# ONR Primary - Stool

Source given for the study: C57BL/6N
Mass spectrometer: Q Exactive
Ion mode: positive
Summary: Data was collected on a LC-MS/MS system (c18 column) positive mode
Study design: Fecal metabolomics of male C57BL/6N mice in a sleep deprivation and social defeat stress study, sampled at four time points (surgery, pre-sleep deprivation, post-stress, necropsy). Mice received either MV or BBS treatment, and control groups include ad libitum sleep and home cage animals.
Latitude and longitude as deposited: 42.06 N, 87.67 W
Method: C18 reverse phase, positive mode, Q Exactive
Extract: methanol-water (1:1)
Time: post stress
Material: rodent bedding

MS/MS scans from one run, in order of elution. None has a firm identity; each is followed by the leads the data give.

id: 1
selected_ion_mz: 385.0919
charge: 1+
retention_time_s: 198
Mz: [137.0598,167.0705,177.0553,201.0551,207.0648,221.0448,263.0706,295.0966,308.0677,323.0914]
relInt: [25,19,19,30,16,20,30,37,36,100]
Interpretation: Likely formula C20H16O8 ([M+H]+, ion C20H17O8+). (p = 0.87).
Peak assignments: 323.0914 = C19H15O5+ loss of CH2O3; 308.0677 = C18H12O5+•; 295.0966 = C18H15O4+ loss of C2H2O4; 263.0706 = C17H11O3+ loss of C3H6O5; 221.0448 = C11H9O5+ loss of C9H8O3; 207.0648 = C11H11O4+ loss of C9H6O4; 201.0551 = C12H9O3+ loss of C8H8O5; 177.0553 = C10H9O3+; 167.0705 = C9H11O3+; 137.0598 = C8H9O2+

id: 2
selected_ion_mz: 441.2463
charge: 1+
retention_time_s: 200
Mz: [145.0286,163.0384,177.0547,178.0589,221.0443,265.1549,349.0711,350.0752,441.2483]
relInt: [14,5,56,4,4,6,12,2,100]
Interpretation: Best ion formula, uncertain: C21H38NaO8+. A better scan would help confirm this. (p = 0.65).
Peak assignments: 441.2483 = C21H38NaO8+ precursor; 177.0547 = C10H9O3+; 163.0384 = C9H7O3+; 145.0286 = C9H5O2+

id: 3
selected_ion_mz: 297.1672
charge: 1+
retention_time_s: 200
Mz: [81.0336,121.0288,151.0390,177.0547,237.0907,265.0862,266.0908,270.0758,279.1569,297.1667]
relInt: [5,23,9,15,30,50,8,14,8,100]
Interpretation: Precursor loses H2O to 279.1569. Low-mass fragments fit 81.0336 C5H5O+.

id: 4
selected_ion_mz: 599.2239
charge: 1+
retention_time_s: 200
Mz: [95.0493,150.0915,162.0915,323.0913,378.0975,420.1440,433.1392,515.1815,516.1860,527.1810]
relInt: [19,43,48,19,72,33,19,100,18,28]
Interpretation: Low-mass fragments fit 150.0915 C9H12NO+, 95.0493 C6H7O+. Formula candidates: C30H35N2O11+, score 0.12.

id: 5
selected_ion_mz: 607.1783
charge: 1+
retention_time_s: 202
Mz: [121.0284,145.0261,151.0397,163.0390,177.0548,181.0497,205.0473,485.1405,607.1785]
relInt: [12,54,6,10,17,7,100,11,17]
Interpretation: [M+Na]+ of C30H32O12; a weak lead is benzoylpaeoniflorin, CC12CC3(O)OC(O1)C1(COC(=O)c4ccccc4)C3CC21OC1OC(COC(=O)c2ccccc2)C(O)C(O)C1O or something close to it. (p = 0.65).
Peak assignments: 607.1785 = C30H32NaO12+ precursor; 485.1405 = C23H26NaO10+ loss of C7H6O2; 205.0473 = C9H10NaO4+; 181.0497 = C9H9O4+; 177.0548 = C10H9O3+; 163.0390 = C9H7O3+; 151.0397 = C8H7O3+; 145.0261 = C7H6NaO2+; 121.0284 = C7H5O2+
Structure candidates for C30H32O12 [M+Na]+, most likely first: 22% benzoylpaeoniflorin, CC12CC3(O)OC(O1)C1(COC(=O)c4ccccc4)C3CC21OC1OC(COC(=O)c2ccccc2)C(O)C(O)C1O; 13% COC1OC2(C)CC(=O)C3CC2(OC2OC(OC(=O)c4ccccc4)C(O)C(O)C2O)C13COC(=O)c1ccccc1; 10% COC12CC3(C)OC(O1)C1(COC(=O)c4ccccc4)C2CC31OC1OC(OC(=O)c2ccccc2)C(O)C(O)C1O; 6% 2'-O-Benzoylpaeoniflorin, CC12CC3(O)OC(O1)C1(COC(=O)c4ccccc4)C3CC21OC1OC(CO)C(O)C(O)C1OC(=O)c1ccccc1; 49% none of these

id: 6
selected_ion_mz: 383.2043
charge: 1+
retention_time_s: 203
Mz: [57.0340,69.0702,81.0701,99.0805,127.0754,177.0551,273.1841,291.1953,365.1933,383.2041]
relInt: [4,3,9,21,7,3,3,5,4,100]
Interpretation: Best ion formula, uncertain: C18H32NaO7+. A better scan would help confirm this. (p = 0.85).
Peak assignments: 383.2041 = C18H32NaO7+ precursor; 365.1933 = C18H30NaO6+ loss of H2O; 291.1953 = C18H27O3+ loss of H5NaO4; 177.0551 = C10H9O3+; 127.0754 = C7H11O2+; 99.0805 = C6H11O+; 81.0701 = C6H9+; 69.0702 = C5H9+; 57.0340 = C3H5O+

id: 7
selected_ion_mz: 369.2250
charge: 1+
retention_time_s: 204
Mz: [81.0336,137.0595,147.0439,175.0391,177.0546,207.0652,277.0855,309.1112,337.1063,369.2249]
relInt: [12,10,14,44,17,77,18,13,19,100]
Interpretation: Low-mass fragments fit 81.0336 C5H5O+.

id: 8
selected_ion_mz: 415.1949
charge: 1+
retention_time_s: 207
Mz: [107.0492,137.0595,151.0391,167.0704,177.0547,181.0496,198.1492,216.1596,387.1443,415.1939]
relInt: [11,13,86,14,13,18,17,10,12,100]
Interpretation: Low-mass fragments fit 167.0704 C9H11O3+, 107.0492 C7H7O+.

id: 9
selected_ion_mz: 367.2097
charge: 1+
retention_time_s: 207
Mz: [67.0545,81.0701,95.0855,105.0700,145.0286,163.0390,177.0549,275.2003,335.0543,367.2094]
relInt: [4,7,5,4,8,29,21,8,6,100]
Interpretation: Low-mass fragments fit 105.0700 C8H9+, 95.0855 C7H11+, 81.0701 C6H9+, 67.0545 C5H7+. Formula candidates: C18H32NaO6+, score 0.18.

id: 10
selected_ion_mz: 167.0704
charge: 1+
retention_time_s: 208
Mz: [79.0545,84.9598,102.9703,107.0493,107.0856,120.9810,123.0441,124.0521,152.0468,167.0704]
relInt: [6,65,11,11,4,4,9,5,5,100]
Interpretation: The ion is C9H11O3+. May be an in-source fragment.

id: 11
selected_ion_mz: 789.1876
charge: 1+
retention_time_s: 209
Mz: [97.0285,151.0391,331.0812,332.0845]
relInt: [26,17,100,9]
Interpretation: Likely formula C36H36O20 ([M+H]+, ion C36H37O20+). (p = 0.76).
Peak assignments: 331.0812 = C17H15O7+; 151.0391 = C8H7O3+; 97.0285 = C5H5O2+

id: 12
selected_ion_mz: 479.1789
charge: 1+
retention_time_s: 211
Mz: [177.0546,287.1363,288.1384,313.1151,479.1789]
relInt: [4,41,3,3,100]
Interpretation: Likely formula C24H28N2O7 ([M+Na]+, ion C24H28N2NaO7+). Class: Cinnamic acids and derivatives. (p = 0.89).
Peak assignments: 479.1789 = C24H28N2NaO7+ precursor; 313.1151 = C15H18N2NaO4+ loss of C9H10O3; 287.1363 = C14H20N2NaO3+ loss of C10H8O4; 177.0546 = C10H9O3+

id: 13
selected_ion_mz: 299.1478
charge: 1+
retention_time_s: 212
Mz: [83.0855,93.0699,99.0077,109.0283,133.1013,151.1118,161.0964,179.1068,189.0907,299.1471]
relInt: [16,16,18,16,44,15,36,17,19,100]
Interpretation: Low-mass fragments fit 151.1118 C10H15O+, 133.1013 C10H13+, 109.0283 C6H5O2+, 99.0077 C4H3O3+, 93.0699 C7H9+, 83.0855 C6H11+. Formula candidates: C15H23O6+, score 0.33.

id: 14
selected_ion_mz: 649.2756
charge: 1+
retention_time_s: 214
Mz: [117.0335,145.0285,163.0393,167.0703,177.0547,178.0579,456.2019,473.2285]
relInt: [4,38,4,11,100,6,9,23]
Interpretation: Likely formula C35H40N2O10 ([M+H]+, ion C35H41N2O10+). A better scan would help confirm this. (p = 0.76).
Peak assignments: 473.2285 = C25H33N2O7+ loss of C10H8O3; 456.2019 = C25H30NO7+ loss of C10H11NO3; 177.0547 = C10H9O3+; 167.0703 = C9H11O3+; 163.0393 = C9H7O3+; 145.0285 = C9H5O2+; 117.0335 = C8H5O+

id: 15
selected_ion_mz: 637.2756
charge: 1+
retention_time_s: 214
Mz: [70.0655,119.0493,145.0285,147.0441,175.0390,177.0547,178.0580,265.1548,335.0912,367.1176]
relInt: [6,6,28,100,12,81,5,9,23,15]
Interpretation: Low-mass fragments fit 70.0655 C4H8N+. Formula candidates: C34H41N2O10+, score 0.28.

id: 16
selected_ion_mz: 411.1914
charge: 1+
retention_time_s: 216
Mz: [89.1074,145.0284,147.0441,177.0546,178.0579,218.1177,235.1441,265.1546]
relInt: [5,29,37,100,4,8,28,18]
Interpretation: Likely COc1cc(C=CC(=O)NCCCCNC(=O)C=Cc2ccc(O)cc2)ccc1O (C23H26N2O5, [M+H]+). Class: Cinnamic acids and derivatives. (p = 0.73).
Peak assignments: 265.1546 = C14H21N2O3+ loss of C9H6O2; 235.1441 = C13H19N2O2+ (piece *NCCCCNC(=O)C=Cc1ccc(O)cc1); 218.1177 = C13H16NO2+ (piece *CCCCNC(=O)C=Cc1ccc(O)cc1); 177.0546 = C10H9O3+ feruloyl acylium; 147.0441 = C9H7O2+ coumaroyl acylium; 145.0284 = C9H5O2+; 89.1074 = C4H13N2+
Structure candidates for C23H26N2O5 [M+H]+, most likely first: 73% COc1cc(C=CC(=O)NCCCCNC(=O)C=Cc2ccc(O)cc2)ccc1O; 4% Coumaroyl feruloylputrescine, COc1cc(C=CC(=O)N(CCCCN)C(=O)C=Cc2ccc(O)cc2)ccc1O; 23% none of these

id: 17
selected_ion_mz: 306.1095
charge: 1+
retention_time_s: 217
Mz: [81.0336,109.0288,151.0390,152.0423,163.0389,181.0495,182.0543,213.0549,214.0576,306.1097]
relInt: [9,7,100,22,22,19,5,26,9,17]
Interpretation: Best ion formula, uncertain: C17H17NNaO3+. A better scan would help confirm this. (p = 0.73).
Peak assignments: 306.1097 = C17H17NNaO3+ precursor; 213.0549 = C13H9O3+ loss of C4H8NNa; 181.0495 = C10H8NNaO+•; 163.0389 = C9H7O3+ loss of C8H10NNa; 151.0390 = C8H7O3+ loss of C9H10NNa; 109.0288 = C6H5O2+ loss of C11H12NNaO; 81.0336 = C5H5O+

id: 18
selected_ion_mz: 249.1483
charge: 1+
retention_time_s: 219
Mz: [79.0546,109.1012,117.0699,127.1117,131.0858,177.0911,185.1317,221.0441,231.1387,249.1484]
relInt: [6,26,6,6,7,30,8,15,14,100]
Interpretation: Likely formula C15H20O3 ([M+H]+, ion C15H21O3+). (p = 0.80).
Peak assignments: 249.1484 = C15H21O3+ precursor; 231.1387 = C15H19O2+ loss of H2O; 185.1317 = C14H17+ loss of CH2O2 + H2O; 177.0911 = C11H13O2+ loss of C4H8O; 131.0858 = C10H11+ loss of C5H10O3; 127.1117 = C8H15O+ loss of C7H6O2; 117.0699 = C9H9+ loss of C6H12O3; 109.1012 = C8H13+ loss of C7H8O3; 79.0546 = C6H7+ loss of C9H14O3

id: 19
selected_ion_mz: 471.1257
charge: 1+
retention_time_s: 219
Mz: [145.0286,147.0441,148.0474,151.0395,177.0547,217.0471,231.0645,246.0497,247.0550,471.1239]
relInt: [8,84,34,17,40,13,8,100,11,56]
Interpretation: Likely formula C22H24O10 ([M+Na]+, ion C22H24NaO10+). A better scan would help confirm this. (p = 0.85).
Peak assignments: 471.1239 = C22H24NaO10+ precursor; 246.0497 = C11H11NaO5+•; 231.0645 = C13H11O4+; 217.0471 = C10H10NaO4+; 177.0547 = C10H9O3+; 151.0395 = C8H7O3+; 147.0441 = C9H7O2+; 145.0286 = C9H5O2+
Structure candidates for C22H24O10 [M+Na]+, most likely first: 18% COc1cc(C(=O)C(CO)Oc2c(OC)cc(C=CC(=O)O)cc2OC)cc(OC)c1O (in silico); 82% none of these

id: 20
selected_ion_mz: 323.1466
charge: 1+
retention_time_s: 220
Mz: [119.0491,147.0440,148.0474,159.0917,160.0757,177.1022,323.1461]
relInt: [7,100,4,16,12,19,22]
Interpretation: Low-mass fragments fit 159.0917 C10H11N2+. Possible markers: 159.0917 (tryptophan immonium). Formula candidates: C13H19N6O4+, score 0.11.

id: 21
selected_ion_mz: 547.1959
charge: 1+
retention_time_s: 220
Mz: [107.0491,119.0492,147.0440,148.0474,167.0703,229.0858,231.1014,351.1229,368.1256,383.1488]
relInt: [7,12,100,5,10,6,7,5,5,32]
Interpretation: Likely formula C31H30O9 ([M+H]+, ion C31H31O9+). (p = 0.75).
Peak assignments: 383.1488 = C22H23O6+ loss of C9H8O3; 351.1229 = C21H19O5+ loss of C10H12O4; 231.1014 = C14H15O3+; 229.0858 = C14H13O3+; 167.0703 = C9H11O3+; 147.0440 = C9H7O2+; 119.0492 = C8H7O+; 107.0491 = C7H7O+

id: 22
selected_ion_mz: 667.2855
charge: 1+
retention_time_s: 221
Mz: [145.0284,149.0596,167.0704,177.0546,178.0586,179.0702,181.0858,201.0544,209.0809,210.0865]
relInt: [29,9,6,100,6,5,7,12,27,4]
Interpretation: Best ion formula, uncertain: C35H43N2O11+. (p = 0.75).
Peak assignments: 209.0809 = C11H13O4+; 201.0544 = C12H9O3+; 181.0858 = C10H13O3+; 179.0702 = C10H11O3+; 177.0546 = C10H9O3+; 167.0704 = C9H11O3+; 149.0596 = C9H9O2+; 145.0284 = C9H5O2+

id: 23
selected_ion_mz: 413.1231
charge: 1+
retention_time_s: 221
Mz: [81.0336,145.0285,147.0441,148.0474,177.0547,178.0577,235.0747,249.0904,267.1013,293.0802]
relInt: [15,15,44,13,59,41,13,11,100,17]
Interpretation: Best ion formula, uncertain: C22H21O8+. (p = 0.54).
Peak assignments: 293.0802 = C18H13O4+ loss of C4H8O4; 267.1013 = C17H15O3+ loss of C5H6O5; 249.0904 = C17H13O2+ loss of C5H8O6; 235.0747 = C16H11O2+ loss of C6H10O6; 177.0547 = C10H9O3+; 147.0441 = C9H7O2+; 145.0285 = C9H5O2+; 81.0336 = C5H5O+

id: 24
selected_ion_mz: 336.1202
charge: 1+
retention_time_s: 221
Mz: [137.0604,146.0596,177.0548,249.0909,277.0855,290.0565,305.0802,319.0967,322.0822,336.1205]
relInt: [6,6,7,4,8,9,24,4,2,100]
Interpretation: The ion is C18H19NNaO4+. Another ion of the same compound would help confirm this.

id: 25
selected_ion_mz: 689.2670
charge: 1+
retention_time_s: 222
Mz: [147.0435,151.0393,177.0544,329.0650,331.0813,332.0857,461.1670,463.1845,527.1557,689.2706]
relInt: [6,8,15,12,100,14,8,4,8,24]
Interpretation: Best ion formula, uncertain: C35H42N2NaO11+. Another ion of the same compound would help confirm this. (p = 0.74).
Peak assignments: 689.2706 = C35H42N2NaO11+ precursor; 527.1557 = C27H27O11+ loss of C8H15N2Na; 463.1845 = C24H28N2NaO6+; 461.1670 = C24H26N2NaO6+; 331.0813 = C17H15O7+; 329.0650 = C17H13O7+; 177.0544 = C10H9O3+; 151.0393 = C8H7O3+; 147.0435 = C9H7O2+

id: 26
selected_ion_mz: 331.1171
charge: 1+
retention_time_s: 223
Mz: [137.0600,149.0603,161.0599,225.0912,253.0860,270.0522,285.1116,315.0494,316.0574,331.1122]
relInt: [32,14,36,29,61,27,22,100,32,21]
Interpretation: Likely formula C18H18O6 ([M+H]+, ion C18H19O6+). (p = 0.97).
Peak assignments: 285.1116 = C17H17O4+ loss of CH2O2; 270.0522 = C15H10O5+•; 253.0860 = C16H13O3+ loss of C2H6O3; 225.0912 = C15H13O2+ loss of C3H6O4; 161.0599 = C10H9O2+ loss of C8H10O4; 149.0603 = C9H9O2+ loss of C9H10O4; 137.0600 = C8H9O2+ loss of C10H10O4

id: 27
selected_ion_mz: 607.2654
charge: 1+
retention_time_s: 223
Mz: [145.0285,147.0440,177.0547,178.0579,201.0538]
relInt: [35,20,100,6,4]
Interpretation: Best ion formula, uncertain: C33H39N2O9+. (p = 0.85).
Peak assignments: 201.0538 = C12H9O3+; 177.0547 = C10H9O3+; 147.0440 = C9H7O2+; 145.0285 = C9H5O2+

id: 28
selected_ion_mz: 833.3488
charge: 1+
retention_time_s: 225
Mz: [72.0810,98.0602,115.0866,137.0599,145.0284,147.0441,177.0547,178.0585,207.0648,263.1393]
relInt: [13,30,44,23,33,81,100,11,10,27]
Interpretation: Low-mass fragments fit 137.0599 C8H9O2+, 115.0866 C5H11N2O+, 98.0602 C5H8NO+, 72.0810 C4H10N+.

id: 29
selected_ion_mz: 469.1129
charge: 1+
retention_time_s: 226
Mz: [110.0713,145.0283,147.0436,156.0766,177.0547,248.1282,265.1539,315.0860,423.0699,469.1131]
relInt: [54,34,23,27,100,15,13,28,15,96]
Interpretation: Low-mass fragments fit 156.0766 C6H10N3O2+, 110.0713 C5H8N3+. Possible markers: 110.0713 (histidine immonium).

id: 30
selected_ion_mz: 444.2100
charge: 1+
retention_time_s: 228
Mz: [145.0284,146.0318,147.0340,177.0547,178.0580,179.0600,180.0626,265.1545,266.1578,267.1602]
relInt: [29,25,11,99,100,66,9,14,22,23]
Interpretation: No annotation.
